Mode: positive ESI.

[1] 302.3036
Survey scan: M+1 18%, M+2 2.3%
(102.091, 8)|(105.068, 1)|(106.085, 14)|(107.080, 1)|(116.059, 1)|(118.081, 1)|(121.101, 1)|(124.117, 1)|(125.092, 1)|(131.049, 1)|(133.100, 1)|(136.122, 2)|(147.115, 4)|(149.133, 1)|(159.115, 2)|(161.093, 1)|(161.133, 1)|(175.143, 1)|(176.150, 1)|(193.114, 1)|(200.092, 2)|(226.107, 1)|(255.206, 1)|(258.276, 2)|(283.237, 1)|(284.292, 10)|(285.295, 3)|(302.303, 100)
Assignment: Ion formula C18H40NO2+; adduct and structure open. A better scan would help confirm this. tR 458 s. CE 22.

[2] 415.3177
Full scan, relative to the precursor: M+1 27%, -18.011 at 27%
(105.071, 14)|(107.085, 20) <C8H11+>|(109.065, 10) <C7H9O+>|(109.100, 28) <C8H13+>|(119.084, 100) <C9H11+>|(121.099, 20)|(131.084, 16) <C10H11+>|(133.102, 22)|(135.116, 13) <C10H15+>|(137.095, 11) <C9H13O+>|(143.086, 10) <C11H11+>|(145.101, 16)|(147.115, 37) <C11H15+>|(149.130, 18)|(158.080, 8)|(159.116, 31) <C12H15+>|(160.119, 9)|(161.130, 32)|(173.131, 12) <C13H17+>|(175.013, 8)|(175.146, 12)|(199.147, 12) <C15H19+>|(201.163, 13) <C15H21+>|(213.163, 11) <C16H21+>|(215.176, 13)|(253.192, 16)|(339.265, 11) <C24H35O+ loss of C3H8O2>|(413.286, 35)
Assignment: Likely formula C27H42O3 ([M+H]+, ion C27H43O3+). Likely class: Steroids and steroid derivatives. A better scan would help confirm this. (p = 0.88). tR 458 s. CE 31.

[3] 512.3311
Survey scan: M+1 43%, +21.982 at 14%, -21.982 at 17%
(104.106, 87) <C5H14NO+>|(107.084, 6)|(124.110, 6)|(125.000, 8) <C2H6O4P+>|(133.099, 6)|(141.145, 4)|(166.061, 3)|(173.130, 4)|(184.072, 100) <C5H15NO4P+>|(185.076, 4)|(215.089, 8)|(259.111, 3)|(303.139, 6)|(311.252, 4)|(413.197, 4)|(455.313, 3)
Assignment: A weak lead: LPC 16:0;O, C24H50NO8P, [M+H]+. A better scan would help confirm this. (p = 0.78). tR 460 s. CE 39.

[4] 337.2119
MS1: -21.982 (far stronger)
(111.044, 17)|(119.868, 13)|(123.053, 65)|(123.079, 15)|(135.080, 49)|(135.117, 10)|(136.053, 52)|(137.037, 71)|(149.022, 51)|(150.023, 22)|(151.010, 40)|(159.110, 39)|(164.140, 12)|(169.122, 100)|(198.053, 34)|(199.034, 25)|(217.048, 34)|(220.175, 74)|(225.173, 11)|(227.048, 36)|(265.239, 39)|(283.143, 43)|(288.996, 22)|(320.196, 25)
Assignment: Ion formula C21H30NaO2+; adduct and structure open. Another ion of the same compound would help confirm this. Some main peaks are unassigned, so the spectrum may be mixed. tR 462 s. CE 25.

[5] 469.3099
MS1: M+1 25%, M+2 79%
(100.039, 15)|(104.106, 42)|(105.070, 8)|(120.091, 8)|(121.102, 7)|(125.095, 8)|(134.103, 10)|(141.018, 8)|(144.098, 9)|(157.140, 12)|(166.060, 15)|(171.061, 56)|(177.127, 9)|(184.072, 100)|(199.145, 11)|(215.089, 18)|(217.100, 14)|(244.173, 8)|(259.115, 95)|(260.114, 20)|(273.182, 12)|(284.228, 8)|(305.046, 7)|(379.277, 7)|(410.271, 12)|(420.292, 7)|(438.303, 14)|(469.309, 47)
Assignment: Best ion formula, uncertain: C22H47NO7P+. What was isolated is the M+1 isotope of that ion. tR 463 s. CE 35.

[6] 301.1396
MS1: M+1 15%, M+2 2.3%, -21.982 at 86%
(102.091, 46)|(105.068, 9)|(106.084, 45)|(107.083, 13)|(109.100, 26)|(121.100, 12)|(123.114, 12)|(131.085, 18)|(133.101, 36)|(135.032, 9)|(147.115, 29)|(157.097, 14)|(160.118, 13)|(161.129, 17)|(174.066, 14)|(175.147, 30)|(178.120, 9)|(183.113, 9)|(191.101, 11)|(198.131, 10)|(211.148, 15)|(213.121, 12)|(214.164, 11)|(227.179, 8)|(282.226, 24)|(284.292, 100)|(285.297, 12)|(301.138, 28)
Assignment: Best ion formula, uncertain: C16H22NaO4+. tR 465 s. CE 22.

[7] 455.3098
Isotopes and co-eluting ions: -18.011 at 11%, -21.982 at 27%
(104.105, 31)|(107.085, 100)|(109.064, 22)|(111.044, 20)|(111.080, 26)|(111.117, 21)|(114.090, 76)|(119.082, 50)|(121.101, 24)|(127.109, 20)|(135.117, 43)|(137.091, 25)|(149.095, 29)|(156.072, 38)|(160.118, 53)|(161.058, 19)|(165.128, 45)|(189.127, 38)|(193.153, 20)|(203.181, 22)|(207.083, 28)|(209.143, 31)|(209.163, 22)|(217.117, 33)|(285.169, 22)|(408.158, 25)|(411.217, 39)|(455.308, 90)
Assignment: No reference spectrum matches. No confident formula. By mass alone: 149.095 C10H13O+, 135.117 C10H15+, 121.101 C9H13+, 111.080 C7H11O+, 111.044 C6H7O2+, 107.085 C8H11+. tR 468 s. CE 34.

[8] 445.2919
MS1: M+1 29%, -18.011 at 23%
(101.058, 7) <C5H9O2+>|(105.032, 5)|(105.070, 7) <C8H9+>|(107.084, 9) <C8H11+>|(109.064, 100) <C7H9O+>|(109.100, 7) <C8H13+>|(110.066, 8)|(119.048, 9) <C8H7O+>|(119.085, 10) <C9H11+>|(121.101, 12) <C9H13+>|(123.081, 12) <C8H11O+>|(133.101, 13) <C10H13+>|(135.078, 6)|(135.116, 5) <C10H15+>|(140.072, 6)|(147.114, 7)|(157.101, 6) <C12H13+>|(159.116, 6) <C12H15+>|(171.116, 9) <C13H15+>|(173.132, 9)|(175.109, 7)|(175.146, 5)|(185.132, 6) <C14H17+>|(201.123, 8)|(253.194, 15) <C19H25+ loss of C8H16O5>|(254.201, 5)|(271.204, 14) <C19H27O+ loss of C8H14O4>|(343.125, 7)
Assignment: Best ion formula, uncertain: C27H41O5+. (p = 0.81). tR 469 s. CE 33.

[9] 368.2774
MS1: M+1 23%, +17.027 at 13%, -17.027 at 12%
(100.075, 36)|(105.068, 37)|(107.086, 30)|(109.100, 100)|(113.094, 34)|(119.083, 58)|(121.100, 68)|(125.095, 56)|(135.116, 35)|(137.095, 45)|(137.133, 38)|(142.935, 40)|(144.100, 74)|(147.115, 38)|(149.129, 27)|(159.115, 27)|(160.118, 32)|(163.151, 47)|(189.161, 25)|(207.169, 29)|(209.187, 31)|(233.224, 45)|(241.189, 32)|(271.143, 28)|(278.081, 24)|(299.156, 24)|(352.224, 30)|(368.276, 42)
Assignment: Best ion formula, uncertain: C21H38NO4+. A better scan would help confirm this. Some main peaks are unassigned, so the spectrum may be mixed. tR 469 s. CE 27.

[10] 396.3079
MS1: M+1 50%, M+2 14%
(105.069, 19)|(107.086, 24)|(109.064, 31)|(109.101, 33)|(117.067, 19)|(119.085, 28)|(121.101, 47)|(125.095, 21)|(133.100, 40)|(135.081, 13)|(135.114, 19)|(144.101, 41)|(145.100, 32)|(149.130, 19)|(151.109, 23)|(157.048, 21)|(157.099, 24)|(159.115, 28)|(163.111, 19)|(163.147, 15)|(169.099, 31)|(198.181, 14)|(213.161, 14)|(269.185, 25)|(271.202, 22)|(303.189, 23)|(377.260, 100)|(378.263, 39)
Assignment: Best ion formula, uncertain: C23H42NO4+. Some main peaks are unassigned, so the spectrum may be mixed. tR 472 s. CE 29.

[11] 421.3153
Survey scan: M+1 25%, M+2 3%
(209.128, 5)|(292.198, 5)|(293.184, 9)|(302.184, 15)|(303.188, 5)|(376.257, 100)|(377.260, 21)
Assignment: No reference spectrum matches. Candidate ion formulas, none certain: C23H41N4O3+, score 0.41. Precursor loses C2H7N to 376.257. tR 474 s. CE 31.

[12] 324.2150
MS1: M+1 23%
(102.091, 5) <C5H12NO+>|(109.097, 8)|(113.057, 4)|(119.048, 6) <C8H7O+>|(119.089, 5)|(121.098, 5)|(125.058, 8)|(137.095, 5) <C9H13O+ loss of C9H17NO3>|(145.046, 7)|(149.023, 100) <C8H5O3+ loss of C10H25NO>|(149.093, 7)|(155.082, 7)|(157.099, 12) <C12H13+ loss of C6H17NO4>|(161.129, 9)|(165.119, 10)|(171.079, 7) <C12H11O+ loss of C6H19NO3>|(171.118, 11)|(174.091, 9)|(177.066, 11)|(187.149, 4)|(199.140, 7)|(217.085, 7)|(220.086, 8)|(228.147, 9)|(265.188, 8)|(291.115, 4)|(306.044, 9)|(307.233, 5)
Assignment: Best ion formula, uncertain: C18H30NO4+. Likely class: Benzene and substituted derivatives. (p = 0.63). tR 475 s. CE 23.

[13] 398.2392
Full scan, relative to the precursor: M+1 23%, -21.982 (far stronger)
(105.068, 4)|(107.084, 5)|(109.100, 5) <C8H13+>|(121.101, 6) <C9H13+>|(124.081, 3)|(133.100, 14) <C10H13+>|(135.117, 7) <C10H15+>|(144.101, 4) <C7H14NO2+>|(145.100, 7) <C11H13+>|(147.115, 9) <C11H15+>|(149.132, 4) <C11H17+>|(151.111, 3) <C10H15O+>|(157.100, 12) <C12H13+>|(158.102, 4)|(159.115, 13) <C12H15+>|(163.111, 5) <C11H15O+>|(171.115, 3) <C13H15+>|(173.130, 6)|(185.130, 4)|(201.161, 5)|(215.175, 5)|(227.177, 6) <C17H23+ loss of C4H10N3NaO3>|(253.195, 10)|(263.197, 3) <C15H28NaO2+ loss of C6H5N3O>|(271.204, 5) <C19H27O+ loss of C2H6N3NaO2>|(283.237, 7)|(396.306, 3)|(398.239, 100) <precursor>
Assignment: Tentatively CC(C)(C)C(=O)Nc1cc(NC(=O)C(C)(C)C)cc(NC(=O)C(C)(C)C)c1 (C21H33N3O3, [M+Na]+). Another ion of the same compound would help confirm this. (p = 0.62). tR 475 s. CE 29.4.

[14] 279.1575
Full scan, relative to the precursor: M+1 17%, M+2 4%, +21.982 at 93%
(149.022, 100) <C8H5O3+ loss of C8H18O>|(150.025, 5)|(201.046, 6)
Assignment: [M+H]+ of C16H22O4; a weak lead is Dibutyl phthalate, CCCCOC(=O)c1ccccc1C(=O)OCCCC or something close to it. Likely class: Benzene and substituted derivatives. (p = 0.51). tR 475 s. CE 20.
Possible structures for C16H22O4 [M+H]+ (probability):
- Dibutyl phthalate, CCCCOC(=O)c1ccccc1C(=O)OCCCC (0.51)
- Diisobutyl phthalate, CC(C)COC(=O)c1ccccc1C(=O)OCC(C)C (0.07)
- MEHP, CCCCC(CC)COC(=O)c1ccccc1C(=O)O (0.05)
- none of these (0.37)

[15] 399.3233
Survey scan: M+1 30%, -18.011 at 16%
(105.068, 21)|(107.084, 64) <C8H11+>|(109.100, 100) <C8H13+>|(113.096, 19) <C7H13O+>|(119.086, 27)|(121.100, 41) <C9H13+>|(127.110, 30) <C8H15O+>|(131.084, 27)|(133.101, 79) <C10H13+>|(135.115, 17) <C10H15+>|(145.100, 68) <C11H13+>|(146.104, 16)|(147.116, 48) <C11H15+>|(157.099, 32) <C12H13+>|(159.115, 51) <C12H15+>|(161.130, 14)|(165.126, 14) <C11H17O+>|(173.131, 38) <C13H17+>|(175.111, 33) <C12H15O+>|(177.126, 24) <C12H17O+>|(185.132, 22) <C14H17+>|(187.147, 21) <C14H19+>|(199.147, 18) <C15H19+>|(211.147, 19) <C16H19+ loss of C11H24O2>|(213.163, 25) <C16H21+ loss of C11H22O2>|(215.178, 20) <C16H23+ loss of C11H20O2>|(253.193, 49) <C19H25+ loss of C8H18O2>|(283.240, 22) <C21H31+ loss of C6H12O2>
Assignment: Best ion formula, uncertain: C27H43O2+. (p = 0.89). tR 479 s. CE 29.

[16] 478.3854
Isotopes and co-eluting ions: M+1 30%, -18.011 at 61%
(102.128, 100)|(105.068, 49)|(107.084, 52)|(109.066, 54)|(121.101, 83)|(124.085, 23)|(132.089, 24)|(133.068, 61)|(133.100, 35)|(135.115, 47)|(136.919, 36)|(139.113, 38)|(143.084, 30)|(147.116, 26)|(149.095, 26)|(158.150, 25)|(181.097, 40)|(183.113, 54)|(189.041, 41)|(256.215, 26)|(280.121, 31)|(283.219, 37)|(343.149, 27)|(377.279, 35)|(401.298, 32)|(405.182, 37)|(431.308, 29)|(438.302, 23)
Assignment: Best ion formula, uncertain: C29H52NO4+. A better scan would help confirm this. Some main peaks are unassigned, so the spectrum may be mixed. tR 479 s. CE 36.

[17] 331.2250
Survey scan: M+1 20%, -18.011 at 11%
(109.064, 100) <C7H9O+>|(110.068, 6)|(117.069, 5) <C9H9+>|(119.082, 8)|(123.080, 23) <C8H11O+>|(143.084, 12) <C11H11+ loss of C10H20O3>|(145.099, 20)|(147.078, 5)|(147.116, 11) <C11H15+ loss of C10H16O3>|(151.075, 5) <C9H11O2+ loss of C12H20O>|(159.115, 6) <C12H15+ loss of C9H16O3>|(163.109, 6)|(165.126, 6) <C11H17O+ loss of C10H14O2>|(171.115, 7) <C13H15+ loss of C8H16O3>|(175.145, 6)|(187.141, 5)|(189.160, 6)|(203.139, 6)|(213.162, 7) <C16H21+ loss of C5H10O3>|(217.156, 5)|(231.174, 7) <C16H23O+ loss of C5H8O2>|(235.146, 6) <C18H19+ loss of C3H12O3>|(253.193, 13) <C19H25+ loss of C2H6O3>|(255.172, 5) <C18H23O+ loss of C3H8O2>|(271.204, 5) <C19H27O+ loss of C2H4O2>|(295.201, 15)|(313.213, 7) <C21H29O2+ loss of H2O>|(331.224, 36) <precursor>
Assignment: Tentatively hydroxyprogesterone, CC(=O)C1(O)CCC2C3CCC4=CC(=O)CCC4(C)C3CCC21C (C21H30O3, [M+H]+). Likely class: Steroids and steroid derivatives. (p = 0.54). tR 481 s. CE 24.
Possible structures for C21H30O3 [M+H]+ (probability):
- hydroxyprogesterone, CC(=O)C1(O)CCC2C3CCC4=CC(=O)CCC4(C)C3CCC21C (0.54)
- 16alpha-hydroxyprogesterone, CC(=O)C1C(O)CC2C3CCC4=CC(=O)CCC4(C)C3CCC21C (0.11)
- CC(=O)C1CCC2(O)C3CCC4=CC(=O)CCC4(C)C3CCC12C (0.05)
- CC(=O)C1(O)CC(C)C2C3CCC4=CC(=O)CCC4C3CCC21C (0.05)
- 15beta-Hydroxyprogesterone, CC(=O)C1CC(O)C2C3CCC4=CC(=O)CCC4(C)C3CCC12C (0.03)
- none of these (0.22)

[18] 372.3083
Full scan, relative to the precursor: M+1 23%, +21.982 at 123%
(105.068, 11)|(107.046, 9)|(107.084, 15) <C8H11+>|(109.064, 95) <C7H9O+>|(109.100, 29) <C8H13+>|(110.103, 8)|(111.081, 23) <C7H11O+>|(113.094, 9)|(121.101, 16) <C9H13+>|(123.082, 14)|(135.115, 16)|(144.101, 33) <C7H14NO2+>|(145.100, 9) <C11H13+>|(147.078, 15)|(159.113, 13)|(198.132, 10)|(201.160, 15)|(211.199, 11)|(247.164, 8)|(253.190, 8)|(268.262, 100) <C17H34NO+ loss of C4H8O3>|(269.267, 17)|(279.208, 9)|(297.218, 10)|(310.269, 11)|(313.233, 12)|(315.232, 29)|(372.309, 10) <precursor>
Assignment: Best ion formula, uncertain: C21H42NO4+. A better scan would help confirm this. (p = 0.85). tR 482 s. CE 27.

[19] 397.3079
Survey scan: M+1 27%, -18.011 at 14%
(105.069, 28) <C8H9+>|(107.084, 89) <C8H11+>|(109.064, 25) <C7H9O+>|(109.101, 38) <C8H13+>|(117.068, 10) <C9H9+>|(121.100, 48) <C9H13+>|(123.078, 27)|(123.115, 26)|(131.083, 18)|(133.100, 28) <C10H13+>|(135.113, 12)|(144.101, 31)|(145.099, 23) <C11H13+>|(147.116, 68) <C11H15+>|(157.100, 75) <C12H13+>|(159.115, 54) <C12H15+>|(160.119, 25)|(169.099, 15) <C13H13+>|(171.118, 16)|(173.131, 16) <C13H17+>|(175.112, 14)|(197.129, 13)|(211.148, 22)|(227.175, 13)|(253.194, 100) <C19H25+ loss of C8H16O2>|(254.197, 25)|(271.202, 43)|(283.243, 16)
Assignment: Likely formula C27H40O2 ([M+H]+, ion C27H41O2+). (p = 0.76). tR 485 s. CE 29.

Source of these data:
Source: Homo sapiens
Acquired on: Agilent 6550 QTOF
Material: follicular fluid
Method: RPLC positive mode
This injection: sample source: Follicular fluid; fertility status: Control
Study: Dysregulated Follicular Fluid Metabolism in Women with Unexplained Infertility
